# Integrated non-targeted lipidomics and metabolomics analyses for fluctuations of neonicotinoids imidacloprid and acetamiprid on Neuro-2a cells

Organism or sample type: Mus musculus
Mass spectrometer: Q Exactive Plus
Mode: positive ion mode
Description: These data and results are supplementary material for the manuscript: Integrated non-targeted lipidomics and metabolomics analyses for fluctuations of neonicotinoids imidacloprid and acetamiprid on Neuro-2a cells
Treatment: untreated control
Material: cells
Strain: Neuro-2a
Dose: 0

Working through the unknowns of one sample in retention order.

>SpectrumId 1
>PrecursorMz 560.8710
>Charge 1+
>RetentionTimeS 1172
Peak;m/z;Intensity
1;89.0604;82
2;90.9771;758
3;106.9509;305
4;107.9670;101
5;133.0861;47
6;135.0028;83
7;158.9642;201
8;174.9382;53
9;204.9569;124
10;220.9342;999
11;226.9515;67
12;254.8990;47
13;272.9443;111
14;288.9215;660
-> Likely inorganic or metal-containing ion. Estimated probability 0.80.

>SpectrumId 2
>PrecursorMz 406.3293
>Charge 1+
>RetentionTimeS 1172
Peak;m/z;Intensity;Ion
1;80.9483;45;
2;90.9771;143;
3;135.0027;74;
4;164.9199;82;
5;220.8964;64;
6;254.9000;54;
7;270.8721;53;
8;360.3233;999;C22H43NNaO+
9;361.3270;180;
10;406.3293;216;precursor
-> Best ion formula, uncertain: C23H45NNaO3+. Another ion of the same compound would help confirm this. Estimated probability 0.84.

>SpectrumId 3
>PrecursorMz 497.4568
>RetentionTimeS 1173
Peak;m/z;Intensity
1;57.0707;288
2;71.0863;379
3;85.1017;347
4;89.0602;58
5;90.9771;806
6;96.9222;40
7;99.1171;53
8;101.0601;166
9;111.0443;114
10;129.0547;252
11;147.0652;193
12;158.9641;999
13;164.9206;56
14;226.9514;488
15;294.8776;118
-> By mass alone: 111.0443 C6H7O2+, 101.0601 C5H9O2+, 99.1171 C7H15+, 89.0602 C4H9O2+, 85.1017 C6H13+, 71.0863 C5H11+, 57.0707 C4H9+.

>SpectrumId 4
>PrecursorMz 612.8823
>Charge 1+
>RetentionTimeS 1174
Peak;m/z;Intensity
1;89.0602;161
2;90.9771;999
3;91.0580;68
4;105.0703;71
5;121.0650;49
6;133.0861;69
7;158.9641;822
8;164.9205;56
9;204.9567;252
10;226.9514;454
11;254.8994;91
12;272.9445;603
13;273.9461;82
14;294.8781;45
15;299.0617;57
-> Likely inorganic or metal-containing ion. Estimated probability 0.80.

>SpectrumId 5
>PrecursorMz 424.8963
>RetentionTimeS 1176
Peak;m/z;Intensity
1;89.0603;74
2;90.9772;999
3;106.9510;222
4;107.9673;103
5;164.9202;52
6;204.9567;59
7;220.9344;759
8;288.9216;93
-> Likely inorganic or metal-containing ion. Estimated probability 0.80.

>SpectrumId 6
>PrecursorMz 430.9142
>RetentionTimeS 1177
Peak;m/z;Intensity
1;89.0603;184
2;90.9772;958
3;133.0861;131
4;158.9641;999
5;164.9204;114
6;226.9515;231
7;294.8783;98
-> Reads as salt cluster ion (C6H6O12Na7+). Estimated probability 0.84.

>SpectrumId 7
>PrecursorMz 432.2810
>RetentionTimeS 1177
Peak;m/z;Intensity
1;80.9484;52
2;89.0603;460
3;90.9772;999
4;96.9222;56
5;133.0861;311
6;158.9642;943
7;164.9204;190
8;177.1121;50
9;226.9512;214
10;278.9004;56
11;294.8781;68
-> Best ion formula, uncertain: C18H42NO10+. Much of the strong signal is not assigned to this ion.

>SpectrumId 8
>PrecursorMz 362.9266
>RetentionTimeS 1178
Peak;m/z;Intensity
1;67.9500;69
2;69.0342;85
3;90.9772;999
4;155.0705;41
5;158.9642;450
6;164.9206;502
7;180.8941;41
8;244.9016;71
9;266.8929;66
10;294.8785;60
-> Likely inorganic or metal-containing ion. Estimated probability 0.80.

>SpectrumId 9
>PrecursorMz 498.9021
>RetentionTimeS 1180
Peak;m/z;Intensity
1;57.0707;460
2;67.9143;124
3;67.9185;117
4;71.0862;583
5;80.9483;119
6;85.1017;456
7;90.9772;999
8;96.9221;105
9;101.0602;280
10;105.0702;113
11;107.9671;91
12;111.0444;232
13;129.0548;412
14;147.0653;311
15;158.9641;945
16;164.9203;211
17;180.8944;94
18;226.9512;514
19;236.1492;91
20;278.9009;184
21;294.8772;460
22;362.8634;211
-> Reads as salt cluster ion (C7H3O10F6Na6+). This scan alone may not settle the call. Estimated probability 0.93.

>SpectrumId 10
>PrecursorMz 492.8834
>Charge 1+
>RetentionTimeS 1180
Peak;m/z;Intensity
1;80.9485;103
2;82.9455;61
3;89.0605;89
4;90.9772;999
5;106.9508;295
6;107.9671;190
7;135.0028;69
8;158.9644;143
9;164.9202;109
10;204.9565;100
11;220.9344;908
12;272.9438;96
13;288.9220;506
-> Likely inorganic or metal-containing ion. Estimated probability 0.80.

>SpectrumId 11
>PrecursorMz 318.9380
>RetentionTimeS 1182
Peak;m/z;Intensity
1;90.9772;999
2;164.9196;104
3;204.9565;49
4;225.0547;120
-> Likely inorganic or metal-containing ion. Estimated probability 0.80.

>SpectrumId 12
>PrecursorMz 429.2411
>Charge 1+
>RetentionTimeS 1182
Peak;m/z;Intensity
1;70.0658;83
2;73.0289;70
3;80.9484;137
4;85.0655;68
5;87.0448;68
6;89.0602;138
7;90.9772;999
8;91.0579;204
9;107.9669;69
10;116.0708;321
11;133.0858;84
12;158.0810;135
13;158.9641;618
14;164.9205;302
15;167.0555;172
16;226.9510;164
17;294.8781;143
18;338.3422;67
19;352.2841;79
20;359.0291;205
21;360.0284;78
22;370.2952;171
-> By mass alone: 116.0708 C5H10NO2+, 89.0602 C4H9O2+, 87.0448 C4H7O2+, 85.0655 C5H9O+, 73.0289 C3H5O2+, 70.0658 C4H8N+.

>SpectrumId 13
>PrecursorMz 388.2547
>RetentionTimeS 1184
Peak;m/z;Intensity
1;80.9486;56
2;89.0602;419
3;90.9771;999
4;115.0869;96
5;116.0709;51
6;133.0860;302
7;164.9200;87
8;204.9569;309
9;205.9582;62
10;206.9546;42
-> Best ion formula, uncertain: C16H38NO9+. Much of the strong signal is not assigned to this ion.

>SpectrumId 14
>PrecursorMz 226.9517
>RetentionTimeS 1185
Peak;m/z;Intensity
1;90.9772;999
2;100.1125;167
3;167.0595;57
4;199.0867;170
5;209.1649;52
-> Reads as salt cluster ion (C3H3O6Na4+). Estimated probability 0.97.

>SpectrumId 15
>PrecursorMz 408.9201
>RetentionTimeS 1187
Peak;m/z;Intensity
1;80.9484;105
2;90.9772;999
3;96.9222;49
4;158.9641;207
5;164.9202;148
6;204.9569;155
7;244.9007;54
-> Likely inorganic or metal-containing ion. Estimated probability 0.80.

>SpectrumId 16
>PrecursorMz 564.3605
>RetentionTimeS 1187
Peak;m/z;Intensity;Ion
1;80.9485;143;
2;87.0447;119;C4H7O2+
3;89.0603;999;C4H9O2+
4;90.9771;223;
5;96.9222;44;
6;105.0703;78;C8H9+
7;107.0706;69;C4H11O3+
8;107.9672;52;
9;133.0861;545;C6H13O3+
10;158.9642;44;
11;164.9205;55;
12;177.1119;85;C8H17O4+
13;300.8920;47;
-> [M+NH4]+ of C24H50O13; probably dodecaethylene glycol, OCCOCCOCCOCCOCCOCCOCCOCCOCCOCCOCCOCCO or a near isomer. Class: Organooxygen compounds. Estimated probability 0.82.
Possible structures for C24H50O13 [M+NH4]+ (probability): dodecaethylene glycol, OCCOCCOCCOCCOCCOCCOCCOCCOCCOCCOCCOCCO, p=0.46; other, p=0.54

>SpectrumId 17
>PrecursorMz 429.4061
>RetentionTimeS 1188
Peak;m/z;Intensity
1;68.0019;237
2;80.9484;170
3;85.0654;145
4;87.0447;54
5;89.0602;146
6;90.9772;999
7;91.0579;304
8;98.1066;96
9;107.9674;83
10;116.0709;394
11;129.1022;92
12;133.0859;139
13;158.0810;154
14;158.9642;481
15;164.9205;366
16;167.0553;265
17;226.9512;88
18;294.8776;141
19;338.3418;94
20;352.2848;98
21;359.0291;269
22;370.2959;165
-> By mass alone: 116.0709 C5H10NO2+, 89.0602 C4H9O2+, 87.0447 C4H7O2+, 85.0654 C5H9O+.

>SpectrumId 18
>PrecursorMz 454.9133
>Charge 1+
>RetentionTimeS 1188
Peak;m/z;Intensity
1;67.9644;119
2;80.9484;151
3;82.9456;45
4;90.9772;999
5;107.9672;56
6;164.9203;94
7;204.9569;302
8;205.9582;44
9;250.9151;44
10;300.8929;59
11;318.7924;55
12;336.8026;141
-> Likely inorganic or metal-containing ion. Estimated probability 0.80.

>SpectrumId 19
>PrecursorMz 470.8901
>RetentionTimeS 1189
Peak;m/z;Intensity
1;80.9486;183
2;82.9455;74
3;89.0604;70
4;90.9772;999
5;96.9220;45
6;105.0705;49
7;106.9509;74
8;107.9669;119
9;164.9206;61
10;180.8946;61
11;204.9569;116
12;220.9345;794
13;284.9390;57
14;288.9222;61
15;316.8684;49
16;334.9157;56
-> Likely inorganic or metal-containing ion. Estimated probability 0.80.

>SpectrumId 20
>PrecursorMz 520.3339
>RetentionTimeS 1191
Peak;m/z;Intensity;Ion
1;80.9486;182;
2;82.9455;54;
3;87.0448;102;C4H7O2+
4;89.0603;999;C4H9O2+
5;90.9772;335;
6;96.9220;48;
7;105.0701;71;C8H9+
8;107.0706;58;C4H11O3+
9;107.9672;85;
10;133.0861;622;C6H13O3+
11;164.9207;76;
12;177.1120;64;C8H17O4+
13;299.0609;72;
14;300.8925;47;
15;316.8676;82;
-> [M+NH4]+ of C22H46O12; probably undecaethylene glycol, OCCOCCOCCOCCOCCOCCOCCOCCOCCOCCOCCO or a near isomer. Class: Organooxygen compounds. Estimated probability 0.90.
Possible structures for C22H46O12 [M+NH4]+ (probability): undecaethylene glycol, OCCOCCOCCOCCOCCOCCOCCOCCOCCOCCOCCO, p=0.40; other, p=0.60

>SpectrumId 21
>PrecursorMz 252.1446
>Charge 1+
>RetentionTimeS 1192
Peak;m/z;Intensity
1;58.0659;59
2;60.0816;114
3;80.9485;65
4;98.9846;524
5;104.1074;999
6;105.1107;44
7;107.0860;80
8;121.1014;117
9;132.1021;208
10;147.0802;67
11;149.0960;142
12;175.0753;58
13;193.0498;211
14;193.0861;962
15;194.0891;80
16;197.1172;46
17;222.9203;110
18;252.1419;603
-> By mass alone: 104.1074 C5H14NO+, 60.0816 C3H10N+, 58.0659 C3H8N+. Possible markers: 104.1074 (choline).

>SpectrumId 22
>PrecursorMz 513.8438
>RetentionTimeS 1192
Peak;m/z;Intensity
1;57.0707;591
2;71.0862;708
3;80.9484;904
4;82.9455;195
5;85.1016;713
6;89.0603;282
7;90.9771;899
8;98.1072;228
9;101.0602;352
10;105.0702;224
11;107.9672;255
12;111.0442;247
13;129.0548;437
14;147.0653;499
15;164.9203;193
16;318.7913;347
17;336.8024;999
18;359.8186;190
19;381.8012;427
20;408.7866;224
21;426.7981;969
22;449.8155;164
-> Likely inorganic or metal-containing ion. Estimated probability 0.80.
